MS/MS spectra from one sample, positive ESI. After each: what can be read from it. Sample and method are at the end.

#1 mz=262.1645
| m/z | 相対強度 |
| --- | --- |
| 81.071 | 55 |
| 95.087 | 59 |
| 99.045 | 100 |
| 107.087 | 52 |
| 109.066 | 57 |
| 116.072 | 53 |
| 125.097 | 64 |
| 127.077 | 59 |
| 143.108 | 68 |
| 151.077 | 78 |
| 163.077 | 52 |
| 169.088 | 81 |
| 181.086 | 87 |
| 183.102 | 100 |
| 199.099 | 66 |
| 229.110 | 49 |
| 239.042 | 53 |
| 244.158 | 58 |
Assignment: Tentative composition C12H24NO5+. It comes off at 49 s.

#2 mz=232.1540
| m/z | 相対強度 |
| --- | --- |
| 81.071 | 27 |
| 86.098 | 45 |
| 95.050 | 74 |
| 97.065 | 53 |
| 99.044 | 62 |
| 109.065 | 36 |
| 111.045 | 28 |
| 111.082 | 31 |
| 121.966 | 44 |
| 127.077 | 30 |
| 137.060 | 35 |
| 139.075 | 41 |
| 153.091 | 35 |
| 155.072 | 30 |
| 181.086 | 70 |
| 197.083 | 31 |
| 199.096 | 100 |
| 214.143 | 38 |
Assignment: Tentative composition C11H22NO4+. It comes off at 50 s.

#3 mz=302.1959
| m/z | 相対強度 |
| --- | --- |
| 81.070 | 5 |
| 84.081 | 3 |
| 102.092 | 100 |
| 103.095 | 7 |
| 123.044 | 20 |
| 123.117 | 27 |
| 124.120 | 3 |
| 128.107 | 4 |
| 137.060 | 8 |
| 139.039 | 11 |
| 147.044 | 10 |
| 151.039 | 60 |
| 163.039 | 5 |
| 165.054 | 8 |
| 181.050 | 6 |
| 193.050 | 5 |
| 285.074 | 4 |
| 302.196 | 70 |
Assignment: Likely CC1(C)CC(OC(=O)CCC(=O)O)CC(C)(C)N1CCO (C15H27NO5, [M+H]+). Confidence 0.70. It comes off at 51 s.
Annotated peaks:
- 81.070 C6H9+
- 102.092 C5H12NO+
- 123.044 C7H7O2+ loss of C8H21NO3
- 123.117 C9H15+ loss of C6H13NO5
- 137.060 C8H9O2+ loss of C7H19NO3
- 139.039 C7H7O3+ loss of C8H21NO2
- 147.044 C9H7O2+ loss of C6H21NO3
- 151.039 C8H7O3+ loss of C7H21NO2
- 163.039 C9H7O3+ loss of C6H21NO2
- 165.054 C9H9O3+ loss of C6H19NO2
- 302.196 C15H28NO5+ precursor
Possible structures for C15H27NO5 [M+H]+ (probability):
- 70% CC1(C)CC(OC(=O)CCC(=O)O)CC(C)(C)N1CCO
- 30% other

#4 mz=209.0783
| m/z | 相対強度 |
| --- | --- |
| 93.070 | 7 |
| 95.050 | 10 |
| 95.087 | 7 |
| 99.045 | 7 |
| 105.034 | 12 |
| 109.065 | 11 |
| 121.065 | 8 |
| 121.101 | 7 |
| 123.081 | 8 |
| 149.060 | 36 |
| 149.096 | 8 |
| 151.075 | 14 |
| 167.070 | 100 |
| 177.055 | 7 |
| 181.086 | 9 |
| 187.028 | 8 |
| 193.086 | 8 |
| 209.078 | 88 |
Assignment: Tentative composition C9H14NaO4+. A better scan would help confirm this. Confidence 0.72. It comes off at 52 s.
Annotated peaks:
- 93.070 C7H9+ loss of C2H5NaO4
- 95.050 C6H7O+ loss of C3H7NaO3
- 99.045 C5H7O2+ loss of C4H7NaO2
- 105.034 C7H5O+ loss of C2H9NaO3
- 109.065 C7H9O+ loss of C2H5NaO3
- 121.065 C8H9O+ loss of CH5NaO3
- 149.060 C9H9O2+ loss of H5NaO2
- 151.075 C9H11O2+ loss of H3NaO2
- 167.070 C9H11O3+ loss of H3NaO
- 209.078 C9H14NaO4+ precursor

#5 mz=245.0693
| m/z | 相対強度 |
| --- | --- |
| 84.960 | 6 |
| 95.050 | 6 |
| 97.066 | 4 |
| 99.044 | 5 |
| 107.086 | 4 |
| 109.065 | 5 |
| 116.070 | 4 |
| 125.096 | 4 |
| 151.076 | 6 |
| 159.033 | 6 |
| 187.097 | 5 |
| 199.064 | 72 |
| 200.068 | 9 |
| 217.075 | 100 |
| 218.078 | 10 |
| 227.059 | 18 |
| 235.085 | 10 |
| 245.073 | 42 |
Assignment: Reads as metal adduct ion. A better scan would help confirm this. Confidence 0.83. It comes off at 53 s.

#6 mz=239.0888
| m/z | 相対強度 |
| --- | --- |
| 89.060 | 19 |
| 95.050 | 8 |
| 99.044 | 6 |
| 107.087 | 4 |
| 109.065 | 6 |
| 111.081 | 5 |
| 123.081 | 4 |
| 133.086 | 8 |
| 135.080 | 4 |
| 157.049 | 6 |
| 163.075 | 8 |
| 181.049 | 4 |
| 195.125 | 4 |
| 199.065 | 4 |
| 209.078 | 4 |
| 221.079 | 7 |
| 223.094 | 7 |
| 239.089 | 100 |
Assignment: Tentative composition C10H16NaO5+. A better scan would help confirm this. It comes off at 54 s.

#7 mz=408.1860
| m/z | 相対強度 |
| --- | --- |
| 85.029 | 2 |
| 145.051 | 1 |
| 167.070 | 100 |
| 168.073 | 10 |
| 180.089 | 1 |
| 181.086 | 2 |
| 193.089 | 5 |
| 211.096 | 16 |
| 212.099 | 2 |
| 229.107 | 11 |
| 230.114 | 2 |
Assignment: [M+NH4]+ of C17H26O10; a weak lead is COc1cc(CC(O)CO)cc(OC)c1OC1OC(CO)C(O)C(O)C1O or something close to it. Confidence 0.53. It comes off at 54 s.
Annotated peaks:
- 167.070 C9H11O3+
- 211.096 C11H15O4+ loss of C6H15NO6
- 229.107 C11H17O5+ loss of C6H13NO5
Possible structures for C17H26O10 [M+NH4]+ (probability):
- 53% COc1cc(CC(O)CO)cc(OC)c1OC1OC(CO)C(O)C(O)C1O
- 10% Todatriol glucoside, COc1cc(CC(O)COC2OC(CO)C(O)C(O)C2O)cc(O)c1OC
- 6% COc1cc(CC(O)COC2OC(CO)C(O)C(O)C2O)cc(OC)c1O
- 31% other

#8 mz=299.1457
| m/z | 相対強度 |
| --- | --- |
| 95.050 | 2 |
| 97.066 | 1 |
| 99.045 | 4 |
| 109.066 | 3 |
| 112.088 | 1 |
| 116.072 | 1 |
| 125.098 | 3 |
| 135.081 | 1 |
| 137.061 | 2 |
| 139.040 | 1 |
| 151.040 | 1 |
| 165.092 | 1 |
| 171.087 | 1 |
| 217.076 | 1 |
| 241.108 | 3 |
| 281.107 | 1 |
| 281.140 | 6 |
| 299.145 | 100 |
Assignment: Tentative composition C13H24NaO6+. A better scan would help confirm this. It comes off at 55 s.

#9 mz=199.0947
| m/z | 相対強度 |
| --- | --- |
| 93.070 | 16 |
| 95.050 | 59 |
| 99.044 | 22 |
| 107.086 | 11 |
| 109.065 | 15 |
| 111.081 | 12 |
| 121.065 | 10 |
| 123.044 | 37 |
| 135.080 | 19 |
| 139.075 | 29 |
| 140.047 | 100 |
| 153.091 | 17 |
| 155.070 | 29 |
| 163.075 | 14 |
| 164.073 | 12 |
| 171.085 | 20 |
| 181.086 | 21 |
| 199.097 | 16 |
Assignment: Fragments with one fitting formula: 155.070 C8H11O3+, 123.044 C7H7O2+, 121.065 C8H9O+, 111.081 C7H11O+, 109.065 C7H9O+. It comes off at 56 s.

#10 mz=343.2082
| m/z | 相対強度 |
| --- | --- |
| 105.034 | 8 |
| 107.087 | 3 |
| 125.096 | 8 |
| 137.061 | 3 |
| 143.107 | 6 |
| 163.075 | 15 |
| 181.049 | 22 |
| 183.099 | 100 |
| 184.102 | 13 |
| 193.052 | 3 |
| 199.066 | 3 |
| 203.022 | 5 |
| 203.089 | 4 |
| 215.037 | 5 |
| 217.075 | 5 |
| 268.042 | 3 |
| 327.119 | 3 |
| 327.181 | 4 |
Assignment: Tentative composition C16H32NaO6+. Confidence 0.85. It comes off at 57 s.
Annotated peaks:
- 105.034 C7H5O+
- 143.107 C8H15O2+
- 163.075 C10H11O2+ loss of C6H21NaO4
- 183.099 C8H16NaO3+ loss of C8H16O3
- 203.089 C7H16NaO5+ loss of C9H16O

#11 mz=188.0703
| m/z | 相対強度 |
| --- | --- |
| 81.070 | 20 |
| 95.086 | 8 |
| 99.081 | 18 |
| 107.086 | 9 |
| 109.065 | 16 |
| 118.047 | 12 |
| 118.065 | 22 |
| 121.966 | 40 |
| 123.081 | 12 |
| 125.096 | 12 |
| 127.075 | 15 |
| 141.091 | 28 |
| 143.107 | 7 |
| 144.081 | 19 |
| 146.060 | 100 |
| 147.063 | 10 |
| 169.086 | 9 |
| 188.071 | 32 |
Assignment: Ion formula C11H10NO2+; adduct and structure open. It comes off at 58 s.

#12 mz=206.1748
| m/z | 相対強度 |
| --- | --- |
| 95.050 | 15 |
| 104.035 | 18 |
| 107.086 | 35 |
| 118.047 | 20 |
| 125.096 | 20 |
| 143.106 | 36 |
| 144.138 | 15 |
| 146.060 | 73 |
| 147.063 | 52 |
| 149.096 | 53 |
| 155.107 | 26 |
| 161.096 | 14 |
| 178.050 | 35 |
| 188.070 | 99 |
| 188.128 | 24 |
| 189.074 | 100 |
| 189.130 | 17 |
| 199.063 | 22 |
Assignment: Tentative composition C10H24NO3+. Much of the strong signal is not assigned to this ion. It comes off at 58 s.

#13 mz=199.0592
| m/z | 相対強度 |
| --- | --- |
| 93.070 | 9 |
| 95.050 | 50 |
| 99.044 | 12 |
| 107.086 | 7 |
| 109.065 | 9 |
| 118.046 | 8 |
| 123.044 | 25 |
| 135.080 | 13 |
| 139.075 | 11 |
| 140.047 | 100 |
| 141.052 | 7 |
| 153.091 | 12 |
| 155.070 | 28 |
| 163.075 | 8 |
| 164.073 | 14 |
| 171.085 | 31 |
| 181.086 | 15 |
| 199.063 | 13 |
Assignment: [M+H]+ of C9H10O5; a weak lead is Syringic acid, COc1cc(C(=O)O)cc(OC)c1O or something close to it. Likely class: Benzene and substituted derivatives. Confidence 0.53. It comes off at 58 s.
Annotated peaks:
- 93.070 C7H9+ loss of C2H2O5
- 95.050 C6H7O+ loss of C3H4O4
- 99.044 C5H7O2+ loss of C4H4O3
- 109.065 C7H9O+ loss of C2H2O4
- 123.044 C7H7O2+ loss of C2H4O3
- 140.047 C7H8O3+•
- 155.070 C8H11O3+ loss of CO2
Possible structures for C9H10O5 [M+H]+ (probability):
- 33% Syringic acid, COc1cc(C(=O)O)cc(OC)c1O
- 16% 3-Hydroxy-4,5-dimethoxybenzoic acid, COc1cc(C(=O)O)cc(O)c1OC
- 51% other

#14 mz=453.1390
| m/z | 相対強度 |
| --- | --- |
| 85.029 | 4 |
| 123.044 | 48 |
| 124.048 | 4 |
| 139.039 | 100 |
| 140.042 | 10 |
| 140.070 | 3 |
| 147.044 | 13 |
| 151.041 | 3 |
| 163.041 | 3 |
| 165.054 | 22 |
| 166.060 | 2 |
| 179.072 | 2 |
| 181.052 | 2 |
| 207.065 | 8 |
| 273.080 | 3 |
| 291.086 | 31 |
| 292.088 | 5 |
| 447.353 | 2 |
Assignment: [M+H]+ of C21H24O11; a weak lead is Catechin 7-O-glucopyranoside, OCC1OC(Oc2cc(O)c3c(c2)OC(c2ccc(O)c(O)c2)C(O)C3)C(O)C(O)C1O or something close to it. Likely class: Flavonoids. Confidence 0.50. It comes off at 59 s.
Annotated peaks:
- 123.044 C7H7O2+
- 139.039 C7H7O3+
- 147.044 C9H7O2+
- 165.054 C9H9O3+
- 207.065 C11H11O4+
- 291.086 C15H15O6+ loss of C6H10O5
Possible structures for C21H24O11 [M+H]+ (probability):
- 50% Catechin 7-O-glucopyranoside, OCC1OC(Oc2cc(O)c3c(c2)OC(c2ccc(O)c(O)c2)C(O)C3)C(O)C(O)C1O
- 17% Catechin-5-O-glucoside, OCC1OC(Oc2cc(O)cc3c2CC(O)C(c2ccc(O)c(O)c2)O3)C(O)C(O)C1O
- 7% Catechin 4'-O-glucopyranoside, OCC1OC(Oc2ccc(C3Oc4cc(O)cc(O)c4CC3O)cc2O)C(O)C(O)C1O
- 5% Catechin 3'-glucoside, OCC1OC(Oc2cc(C3Oc4cc(O)cc(O)c4CC3O)ccc2O)C(O)C(O)C1O
- 21% other

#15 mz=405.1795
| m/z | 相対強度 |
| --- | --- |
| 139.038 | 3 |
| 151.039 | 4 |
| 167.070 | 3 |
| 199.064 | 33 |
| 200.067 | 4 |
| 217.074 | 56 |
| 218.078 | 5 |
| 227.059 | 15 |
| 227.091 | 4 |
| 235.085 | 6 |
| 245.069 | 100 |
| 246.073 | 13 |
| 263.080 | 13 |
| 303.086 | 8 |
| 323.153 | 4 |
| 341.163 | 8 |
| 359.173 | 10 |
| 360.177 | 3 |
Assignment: Ranked ion formulas (unconfirmed): C16H29N4O6S+ (93% of fragment height). It comes off at 59 s.

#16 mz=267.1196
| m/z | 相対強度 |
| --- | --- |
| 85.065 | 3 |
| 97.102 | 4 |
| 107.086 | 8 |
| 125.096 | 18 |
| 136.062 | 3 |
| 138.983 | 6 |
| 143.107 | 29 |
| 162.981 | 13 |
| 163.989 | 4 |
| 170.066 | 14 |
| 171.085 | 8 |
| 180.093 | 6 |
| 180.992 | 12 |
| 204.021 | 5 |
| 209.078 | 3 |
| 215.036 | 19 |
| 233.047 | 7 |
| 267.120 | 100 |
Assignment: Tentative composition C12H20NaO5+. A better scan would help confirm this. It comes off at 61 s.

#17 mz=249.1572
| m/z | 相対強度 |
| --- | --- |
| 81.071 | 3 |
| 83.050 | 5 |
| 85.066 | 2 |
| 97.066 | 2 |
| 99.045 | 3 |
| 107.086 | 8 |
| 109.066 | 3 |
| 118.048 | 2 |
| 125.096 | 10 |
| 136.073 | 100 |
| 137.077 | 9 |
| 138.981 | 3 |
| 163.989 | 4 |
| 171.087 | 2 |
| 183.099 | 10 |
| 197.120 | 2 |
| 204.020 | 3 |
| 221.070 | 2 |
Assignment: Tentative composition C12H22N2NaO2+. This ion alone may not settle the call. Confidence 0.90. It comes off at 62 s.
Annotated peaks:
- 107.086 C8H11+ loss of C4H11N2NaO2
- 136.073 C6H11NNaO+ loss of C6H11NO

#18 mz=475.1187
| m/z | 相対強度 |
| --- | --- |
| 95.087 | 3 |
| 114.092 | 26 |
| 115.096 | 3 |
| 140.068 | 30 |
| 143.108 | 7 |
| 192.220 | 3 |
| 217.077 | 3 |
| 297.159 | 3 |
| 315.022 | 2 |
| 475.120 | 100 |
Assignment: Tentative composition C21H24NaO11+. This ion alone may not settle the call. It comes off at 62 s.

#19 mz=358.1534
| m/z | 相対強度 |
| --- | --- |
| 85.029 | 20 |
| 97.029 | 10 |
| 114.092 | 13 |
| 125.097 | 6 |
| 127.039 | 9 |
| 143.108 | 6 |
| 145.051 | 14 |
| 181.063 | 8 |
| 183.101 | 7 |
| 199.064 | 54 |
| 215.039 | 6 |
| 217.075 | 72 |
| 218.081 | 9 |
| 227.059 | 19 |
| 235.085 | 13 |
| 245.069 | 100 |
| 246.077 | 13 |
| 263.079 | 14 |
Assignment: Fragments with one fitting formula: 127.039 C6H7O3+, 114.092 C6H12NO+, 97.029 C5H5O2+, 85.029 C4H5O2+. It comes off at 62 s.

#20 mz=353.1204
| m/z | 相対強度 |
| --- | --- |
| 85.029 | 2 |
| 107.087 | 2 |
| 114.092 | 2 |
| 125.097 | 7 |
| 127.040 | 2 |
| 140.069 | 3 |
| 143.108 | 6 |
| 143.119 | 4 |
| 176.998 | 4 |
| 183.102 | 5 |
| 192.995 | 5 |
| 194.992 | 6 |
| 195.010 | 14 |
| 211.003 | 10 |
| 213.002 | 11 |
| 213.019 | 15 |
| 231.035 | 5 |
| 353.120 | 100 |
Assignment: Tentative composition C15H22NaO8+. A better scan would help confirm this. It comes off at 63 s.

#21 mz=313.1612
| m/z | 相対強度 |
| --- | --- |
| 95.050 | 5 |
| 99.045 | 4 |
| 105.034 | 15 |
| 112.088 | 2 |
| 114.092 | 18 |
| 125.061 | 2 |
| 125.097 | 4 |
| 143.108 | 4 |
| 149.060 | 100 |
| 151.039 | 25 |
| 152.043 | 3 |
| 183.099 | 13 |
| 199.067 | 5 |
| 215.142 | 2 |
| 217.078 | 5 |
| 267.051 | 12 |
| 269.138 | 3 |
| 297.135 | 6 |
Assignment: Fragments with one fitting formula: 114.092 C6H12NO+. It comes off at 63 s.

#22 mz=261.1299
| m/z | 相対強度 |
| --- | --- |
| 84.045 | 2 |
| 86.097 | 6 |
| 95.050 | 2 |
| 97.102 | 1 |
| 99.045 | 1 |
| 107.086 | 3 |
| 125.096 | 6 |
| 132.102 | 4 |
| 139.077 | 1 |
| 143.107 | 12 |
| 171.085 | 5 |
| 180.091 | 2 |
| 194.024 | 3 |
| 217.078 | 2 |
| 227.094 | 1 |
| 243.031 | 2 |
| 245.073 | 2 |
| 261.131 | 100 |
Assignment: Fragments with one fitting formula: 107.086 C8H11+, 95.050 C6H7O+. It comes off at 63 s.

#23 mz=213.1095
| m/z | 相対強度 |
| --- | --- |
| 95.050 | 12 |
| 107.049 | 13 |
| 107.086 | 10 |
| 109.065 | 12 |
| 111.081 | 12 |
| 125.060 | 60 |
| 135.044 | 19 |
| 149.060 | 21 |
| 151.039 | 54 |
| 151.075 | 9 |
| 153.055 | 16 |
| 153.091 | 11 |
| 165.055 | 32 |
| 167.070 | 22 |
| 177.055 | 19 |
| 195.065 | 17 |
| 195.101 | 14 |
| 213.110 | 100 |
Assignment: Tentative composition C9H18NaO4+. The call may need more than this one scan. It comes off at 64 s.

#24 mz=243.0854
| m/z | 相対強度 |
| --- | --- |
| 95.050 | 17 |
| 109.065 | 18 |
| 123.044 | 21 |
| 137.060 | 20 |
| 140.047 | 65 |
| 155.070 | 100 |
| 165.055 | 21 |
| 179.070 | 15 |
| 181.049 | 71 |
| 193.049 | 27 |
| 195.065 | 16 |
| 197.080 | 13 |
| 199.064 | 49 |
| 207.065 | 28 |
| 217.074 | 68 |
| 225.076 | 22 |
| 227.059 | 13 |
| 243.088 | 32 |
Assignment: [M+H]+ of C11H14O6; best candidate, uncertain: 2,3-dihydroxy-1-(4-hydroxy-3,5-dimethoxyphenyl)propan-1-one, COc1cc(C(=O)C(O)CO)cc(OC)c1O. Confidence 0.57. It comes off at 64 s.
Annotated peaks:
- 95.050 C6H7O+ loss of C5H8O5
- 109.065 C7H9O+ loss of C4H6O5
- 123.044 C7H7O2+ loss of C4H8O4
- 137.060 C8H9O2+ loss of C3H6O4
- 140.047 C7H8O3+•
- 155.070 C8H11O3+ loss of C3H4O3
- 165.055 C9H9O3+ loss of C2H6O3
- 179.070 C10H11O3+ loss of CH2O2 + H2O
- 181.049 C9H9O4+ loss of C2H6O2
- 193.049 C10H9O4+ loss of CH6O2
- 195.065 C10H11O4+ loss of CH4O2
- 197.080 C10H13O4+ loss of CH2O2
- 207.065 C11H11O4+ loss of 2 H2O
- 225.076 C11H13O5+ loss of H2O
- 243.088 C11H15O6+ precursor
Possible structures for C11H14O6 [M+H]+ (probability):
- 57% 2,3-dihydroxy-1-(4-hydroxy-3,5-dimethoxyphenyl)propan-1-one, COc1cc(C(=O)C(O)CO)cc(OC)c1O
- 4% methyl 2-hydroxy-2-(4-hydroxy-3,5-dimethoxyphenyl)acetate, COC(=O)C(O)c1cc(OC)c(O)c(OC)c1
- 3% syringylglycerol, COc1cc(C(=O)OCCO)cc(OC)c1O
- 36% other

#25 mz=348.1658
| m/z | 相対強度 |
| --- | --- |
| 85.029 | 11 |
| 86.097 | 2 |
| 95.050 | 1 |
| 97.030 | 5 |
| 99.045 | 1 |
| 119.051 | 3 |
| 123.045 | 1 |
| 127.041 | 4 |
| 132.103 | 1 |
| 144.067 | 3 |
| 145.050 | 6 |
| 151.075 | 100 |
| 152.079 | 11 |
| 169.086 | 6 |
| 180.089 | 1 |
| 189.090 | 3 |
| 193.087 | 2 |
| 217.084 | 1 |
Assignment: Tentative composition C15H26NO8+. A better scan would help confirm this. Confidence 0.74. It comes off at 65 s.
Annotated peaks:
- 85.029 C4H5O2+
- 145.050 C6H9O4+
- 151.075 C9H11O2+ loss of C6H15NO6
- 169.086 C9H13O3+ loss of C6H13NO5

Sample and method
Listed for the study as a whole: Homo sapiens, environmental samples
Mass spectrometer: Orbitrap (Q-Exactive)
Preparation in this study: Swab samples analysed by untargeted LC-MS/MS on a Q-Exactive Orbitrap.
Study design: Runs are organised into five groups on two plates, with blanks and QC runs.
Sample metadata: material: swab
Accession: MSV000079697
